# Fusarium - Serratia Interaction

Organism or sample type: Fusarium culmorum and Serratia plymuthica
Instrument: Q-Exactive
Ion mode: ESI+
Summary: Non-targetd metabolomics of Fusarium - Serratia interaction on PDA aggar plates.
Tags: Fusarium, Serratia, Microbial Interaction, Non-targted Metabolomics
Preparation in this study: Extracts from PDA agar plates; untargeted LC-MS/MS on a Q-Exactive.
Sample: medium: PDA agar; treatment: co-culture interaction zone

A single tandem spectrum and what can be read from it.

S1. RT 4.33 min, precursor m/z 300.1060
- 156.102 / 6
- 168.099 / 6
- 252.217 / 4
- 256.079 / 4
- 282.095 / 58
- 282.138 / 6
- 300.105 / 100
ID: Tentative composition C11H19NNaO7+. Another ion of the same compound would help confirm this. Confidence 0.72.
Peaks:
- m/z 156.102 C8H14NO2+
- m/z 168.099 C7H15NNaO2+
- m/z 256.079 C9H15NNaO6+
- m/z 282.095 C11H17NNaO6+
- m/z 300.105 precursor
